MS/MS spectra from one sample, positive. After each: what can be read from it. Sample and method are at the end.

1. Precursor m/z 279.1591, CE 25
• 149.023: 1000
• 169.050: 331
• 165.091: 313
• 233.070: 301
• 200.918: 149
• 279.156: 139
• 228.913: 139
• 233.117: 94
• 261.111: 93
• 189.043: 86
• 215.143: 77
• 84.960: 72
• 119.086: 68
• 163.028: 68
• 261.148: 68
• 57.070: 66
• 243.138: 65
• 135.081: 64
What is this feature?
Assigned ions: 169.050 C8H9O4+, 165.091 C10H13O2+, 149.023 C8H5O3+. Likely formula C16H22O4 ([M+H]+, ion C16H23O4+).

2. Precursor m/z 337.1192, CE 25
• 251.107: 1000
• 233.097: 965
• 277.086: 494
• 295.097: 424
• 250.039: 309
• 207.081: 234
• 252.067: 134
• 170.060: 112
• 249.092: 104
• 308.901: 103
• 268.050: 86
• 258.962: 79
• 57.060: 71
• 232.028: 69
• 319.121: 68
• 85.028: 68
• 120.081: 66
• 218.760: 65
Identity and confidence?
Fragments with one fitting formula: 120.081 C8H10N+, 85.028 C4H5O2+. Candidate ion formulas, none certain: C19H17N2O4+ (60% of fragment height). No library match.

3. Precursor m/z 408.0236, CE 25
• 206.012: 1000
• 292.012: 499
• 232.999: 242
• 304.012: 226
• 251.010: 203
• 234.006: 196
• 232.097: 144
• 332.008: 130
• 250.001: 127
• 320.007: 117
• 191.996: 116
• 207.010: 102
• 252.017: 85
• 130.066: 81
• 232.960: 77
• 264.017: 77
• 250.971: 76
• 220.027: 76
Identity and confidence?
Fragments with one fitting formula: 130.066 C9H8N+. No confident formula. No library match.

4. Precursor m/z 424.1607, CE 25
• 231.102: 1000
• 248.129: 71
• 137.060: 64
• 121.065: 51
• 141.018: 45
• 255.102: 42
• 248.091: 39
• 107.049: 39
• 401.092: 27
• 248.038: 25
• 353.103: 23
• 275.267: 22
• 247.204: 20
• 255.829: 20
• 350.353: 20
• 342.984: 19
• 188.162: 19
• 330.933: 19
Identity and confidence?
Fragment formulas: 248.129 C14H18NO3+, 231.102 C14H15O3+, 137.060 C8H9O2+, 121.065 C8H9O+. [M+NH4]+ of C20H22O9; a weak lead is O=C(O)C1OC(Oc2cc(O)cc(CCc3cccc(O)c3)c2)C(O)C(O)C1O or something close to it.
Chance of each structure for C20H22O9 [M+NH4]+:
  O=C(O)C1OC(Oc2cccc(CCc3cc(O)cc(O)c3)c2)C(O)C(O)C1O, p=28%
  O=C(O)C1OC(Oc2cc(O)cc(CCc3cccc(O)c3)c2)C(O)C(O)C1O, p=19%
  O=C(O)C1OC(Oc2cc(O)cc(CCc3ccccc3O)c2)C(O)C(O)C1O, p=11%
  dihydroresveratrol-3-O-glucuronide, O=C(O)C1OC(Oc2cc(O)cc(CCc3ccc(O)cc3)c2)C(O)C(O)C1O, p=7%
  other, p=35%

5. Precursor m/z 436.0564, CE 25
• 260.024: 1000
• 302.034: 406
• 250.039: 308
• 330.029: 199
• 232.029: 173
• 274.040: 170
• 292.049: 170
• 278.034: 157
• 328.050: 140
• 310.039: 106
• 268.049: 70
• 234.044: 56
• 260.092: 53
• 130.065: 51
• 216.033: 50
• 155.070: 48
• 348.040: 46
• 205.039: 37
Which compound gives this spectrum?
Mass differences fit C6H8O6 to 260.024. Fragments with one fitting formula: 130.065 C9H8N+. Candidate ion formulas, none certain: C15H20NO10P2+ (100% of fragment height). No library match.

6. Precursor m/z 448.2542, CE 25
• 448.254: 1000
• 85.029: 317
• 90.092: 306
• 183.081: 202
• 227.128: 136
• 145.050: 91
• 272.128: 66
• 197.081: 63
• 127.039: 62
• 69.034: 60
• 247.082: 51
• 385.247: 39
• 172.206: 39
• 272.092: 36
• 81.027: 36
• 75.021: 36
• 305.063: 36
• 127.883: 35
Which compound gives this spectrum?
Candidate ion formulas, none certain: C21H38NO9+ (67% of fragment height). Assuming C21H38NO9+: fragments: 227.128 C12H19O4+, 197.081 C10H13O4+, 183.081 C13H11O+, 145.050 C6H9O4+, 127.039 C6H7O3+, 85.029 C4H5O2+. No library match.

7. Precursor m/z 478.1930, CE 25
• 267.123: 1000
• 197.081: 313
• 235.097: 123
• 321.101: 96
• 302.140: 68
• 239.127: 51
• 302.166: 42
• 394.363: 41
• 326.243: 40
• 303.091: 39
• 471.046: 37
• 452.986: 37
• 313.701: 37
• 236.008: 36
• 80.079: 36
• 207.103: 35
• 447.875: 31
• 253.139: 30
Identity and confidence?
Likely formula C20H28O12 ([M+NH4]+, ion C20H32NO12+). A better scan would help confirm this.

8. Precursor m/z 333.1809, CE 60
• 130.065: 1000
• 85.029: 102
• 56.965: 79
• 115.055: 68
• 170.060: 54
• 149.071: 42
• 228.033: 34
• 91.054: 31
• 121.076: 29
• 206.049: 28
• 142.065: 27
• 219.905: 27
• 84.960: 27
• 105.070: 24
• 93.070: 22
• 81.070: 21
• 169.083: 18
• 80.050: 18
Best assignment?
Assigned ions: 170.060 C11H8NO+, 149.071 C8H9N2O+, 130.065 C9H8N+, 115.055 C9H7+, 85.029 C4H5O2+. Tentative composition C18H25N2O4+.

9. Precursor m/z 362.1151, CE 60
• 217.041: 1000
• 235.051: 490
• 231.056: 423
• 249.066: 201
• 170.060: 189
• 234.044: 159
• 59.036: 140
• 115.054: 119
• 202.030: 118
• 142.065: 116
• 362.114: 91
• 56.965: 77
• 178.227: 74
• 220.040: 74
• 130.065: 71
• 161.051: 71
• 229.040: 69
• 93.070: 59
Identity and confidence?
Fragments with one fitting formula: 142.065 C10H8N+, 130.065 C9H8N+, 115.054 C9H7+, 93.070 C7H9+. No confident formula. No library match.

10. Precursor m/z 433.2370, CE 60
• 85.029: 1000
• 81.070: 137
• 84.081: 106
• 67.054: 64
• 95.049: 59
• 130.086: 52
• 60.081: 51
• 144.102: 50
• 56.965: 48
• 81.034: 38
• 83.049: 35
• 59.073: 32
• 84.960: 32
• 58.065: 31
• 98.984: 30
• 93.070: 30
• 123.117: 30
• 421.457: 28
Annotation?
Likely formula C20H36N2O6S ([M+H]+, ion C20H37N2O6S+). A better scan would help confirm this.
Chance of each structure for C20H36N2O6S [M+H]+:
  CCCCCC=CC(CC(=O)OC(CC(=O)[O-])C[N+](C)(C)C)SCC(N)C(=O)O (in silico), p=11%
  CCCCCC=CC(CC(=O)OC(CCC(=O)[O-])[N+](C)(C)C)SCC(N)C(=O)O (in silico), p=3%
  other, p=86%

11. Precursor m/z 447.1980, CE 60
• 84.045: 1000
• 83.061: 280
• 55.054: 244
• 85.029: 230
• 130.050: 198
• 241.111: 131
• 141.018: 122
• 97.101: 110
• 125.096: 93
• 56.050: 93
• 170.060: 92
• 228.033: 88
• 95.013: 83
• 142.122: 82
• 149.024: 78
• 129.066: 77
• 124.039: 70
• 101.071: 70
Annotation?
Tentative composition C19H31N2O10+.

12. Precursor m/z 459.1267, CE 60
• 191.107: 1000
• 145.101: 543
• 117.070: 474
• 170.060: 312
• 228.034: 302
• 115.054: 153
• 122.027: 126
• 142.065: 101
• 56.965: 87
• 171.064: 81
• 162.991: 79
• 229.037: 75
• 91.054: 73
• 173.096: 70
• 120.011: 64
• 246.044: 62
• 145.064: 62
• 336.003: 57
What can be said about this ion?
Likely formula C21H24O10 ([M+Na]+, ion C21H24NaO10+). A better scan would help confirm this.

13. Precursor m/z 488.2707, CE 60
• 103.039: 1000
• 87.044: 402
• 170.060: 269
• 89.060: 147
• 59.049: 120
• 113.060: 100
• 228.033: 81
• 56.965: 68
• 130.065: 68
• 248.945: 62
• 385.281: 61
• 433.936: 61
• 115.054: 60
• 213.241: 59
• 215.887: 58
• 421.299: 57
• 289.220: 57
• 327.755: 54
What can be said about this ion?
Main product ions: 170.060 C11H8NO+, 113.060 C6H9O2+, 103.039 C4H7O3+, 89.060 C4H9O2+, 87.044 C4H7O2+, 59.049 C3H7O+. Tentative composition C20H42NO12+.

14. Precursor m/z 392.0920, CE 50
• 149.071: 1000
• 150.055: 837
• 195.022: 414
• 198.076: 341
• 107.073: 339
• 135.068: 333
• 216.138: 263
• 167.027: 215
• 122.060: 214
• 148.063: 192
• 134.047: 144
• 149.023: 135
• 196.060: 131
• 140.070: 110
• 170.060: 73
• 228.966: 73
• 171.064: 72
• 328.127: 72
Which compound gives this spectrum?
Fragments with one fitting formula: 149.023 C8H5O3+, 140.070 C7H10NO2+, 122.060 C7H8NO+. No confident formula. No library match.

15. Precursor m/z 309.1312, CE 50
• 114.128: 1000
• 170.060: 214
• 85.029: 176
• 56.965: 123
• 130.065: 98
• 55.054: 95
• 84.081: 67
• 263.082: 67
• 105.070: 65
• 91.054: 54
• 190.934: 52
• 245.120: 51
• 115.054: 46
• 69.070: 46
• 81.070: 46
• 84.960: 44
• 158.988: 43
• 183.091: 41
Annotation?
Fragments with one fitting formula: 130.065 C9H8N+, 114.128 C7H16N+, 85.029 C4H5O2+, 84.081 C5H10N+, 55.054 C4H7+. No confident formula. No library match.

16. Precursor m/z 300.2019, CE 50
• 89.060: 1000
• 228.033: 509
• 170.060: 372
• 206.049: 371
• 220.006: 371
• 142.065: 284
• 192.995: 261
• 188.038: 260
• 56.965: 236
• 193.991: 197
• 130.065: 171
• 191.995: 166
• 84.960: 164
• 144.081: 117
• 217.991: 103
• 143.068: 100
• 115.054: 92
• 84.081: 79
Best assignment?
Tentative composition C12H30NO7+. A better scan would help confirm this. Much of the strong signal is not assigned to this ion.

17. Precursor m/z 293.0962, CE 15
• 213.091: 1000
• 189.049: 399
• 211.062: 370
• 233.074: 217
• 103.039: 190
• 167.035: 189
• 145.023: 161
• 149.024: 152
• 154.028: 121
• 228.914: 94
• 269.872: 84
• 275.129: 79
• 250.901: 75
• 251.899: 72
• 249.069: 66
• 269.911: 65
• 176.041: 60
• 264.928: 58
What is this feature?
Mass differences fit C2H4O2 to 233.074. Fragments with one fitting formula: 103.039 C4H7O3+. No confident formula. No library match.

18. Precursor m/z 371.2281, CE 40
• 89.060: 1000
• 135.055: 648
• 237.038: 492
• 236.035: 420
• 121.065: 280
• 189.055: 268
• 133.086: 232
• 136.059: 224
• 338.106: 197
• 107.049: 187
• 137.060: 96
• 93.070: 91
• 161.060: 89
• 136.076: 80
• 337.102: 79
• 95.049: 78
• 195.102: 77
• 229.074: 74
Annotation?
Peaks explained: 133.086 C6H13O3+, 121.065 C8H9O+, 107.049 C7H7O+, 89.060 C4H9O2+. Tentative composition C16H35O9+.

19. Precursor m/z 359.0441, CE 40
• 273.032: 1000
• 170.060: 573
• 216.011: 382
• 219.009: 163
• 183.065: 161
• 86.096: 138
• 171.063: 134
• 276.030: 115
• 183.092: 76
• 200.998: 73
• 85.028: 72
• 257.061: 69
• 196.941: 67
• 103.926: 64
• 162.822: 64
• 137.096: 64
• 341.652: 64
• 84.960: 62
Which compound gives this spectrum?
Fragments with one fitting formula: 137.096 C9H13O+, 86.096 C5H12N+, 85.028 C4H5O2+. No confident formula. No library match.

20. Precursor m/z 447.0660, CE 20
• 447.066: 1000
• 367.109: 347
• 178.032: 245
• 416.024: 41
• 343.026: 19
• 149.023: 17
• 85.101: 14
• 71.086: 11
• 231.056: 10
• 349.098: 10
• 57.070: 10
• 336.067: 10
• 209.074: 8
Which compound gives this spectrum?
Mass differences fit CH5N to 416.024, SO3 to 367.109. Candidate ion formulas, none certain: C17H21Cl2N4O4S+ (100% of fragment height). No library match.

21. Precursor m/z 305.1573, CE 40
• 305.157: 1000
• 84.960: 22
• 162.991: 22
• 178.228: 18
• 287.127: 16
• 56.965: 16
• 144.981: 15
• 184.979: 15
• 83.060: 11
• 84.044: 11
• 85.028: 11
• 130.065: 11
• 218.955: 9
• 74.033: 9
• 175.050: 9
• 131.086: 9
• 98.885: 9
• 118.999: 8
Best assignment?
Composition C12H26NaO7+; not identified further. Another ion of the same compound would help confirm this.

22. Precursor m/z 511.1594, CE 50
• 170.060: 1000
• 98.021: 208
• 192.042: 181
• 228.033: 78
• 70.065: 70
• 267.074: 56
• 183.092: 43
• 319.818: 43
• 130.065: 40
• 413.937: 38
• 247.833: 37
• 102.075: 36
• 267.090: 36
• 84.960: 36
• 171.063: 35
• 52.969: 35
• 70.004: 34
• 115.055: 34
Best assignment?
Composition C26H24N4NaO6+; not identified further. A better scan would help confirm this.
Chance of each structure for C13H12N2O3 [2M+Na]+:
  Indolyl-3-acryloylglycine, O=C(O)CNC(=O)C=Cc1c[nH]c2ccccc12, p=13%
  2-[3-(1H-indol-2-yl)prop-2-enoylamino]acetic acid, O=C(O)CNC(=O)C=Cc1cc2ccccc2[nH]1, p=3%
  other, p=84%

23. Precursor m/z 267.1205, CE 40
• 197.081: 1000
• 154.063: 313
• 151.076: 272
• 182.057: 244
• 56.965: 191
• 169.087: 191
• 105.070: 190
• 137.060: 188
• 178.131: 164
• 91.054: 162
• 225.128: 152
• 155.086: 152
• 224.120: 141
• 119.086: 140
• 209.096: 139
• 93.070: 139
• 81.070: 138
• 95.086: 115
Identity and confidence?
Tentative composition C12H20NaO5+. The call may need more than this one scan.

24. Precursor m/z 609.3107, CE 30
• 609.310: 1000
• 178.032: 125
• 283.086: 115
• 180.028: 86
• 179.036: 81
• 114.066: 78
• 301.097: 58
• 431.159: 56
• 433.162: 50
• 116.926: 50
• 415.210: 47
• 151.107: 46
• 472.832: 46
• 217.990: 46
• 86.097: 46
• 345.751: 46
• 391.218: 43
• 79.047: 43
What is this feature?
Fragments with one fitting formula: 114.066 C4H8N3O+, 86.097 C5H12N+. Possible markers: 86.097 (leucine or isoleucine immonium). No confident formula. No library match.

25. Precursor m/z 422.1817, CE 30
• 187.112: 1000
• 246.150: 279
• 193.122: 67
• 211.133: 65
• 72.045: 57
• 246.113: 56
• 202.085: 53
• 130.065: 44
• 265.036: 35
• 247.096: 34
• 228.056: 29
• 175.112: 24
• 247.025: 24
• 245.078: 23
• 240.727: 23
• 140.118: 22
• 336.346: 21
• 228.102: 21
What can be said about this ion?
Mass differences fit C6H8O6 to 246.150. Fragments with one fitting formula: 72.045 C3H6NO+. No confident formula. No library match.

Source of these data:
Study organism: Homo sapiens
Title: Recurrent unidentified spectra of human urine (consensus spectra)
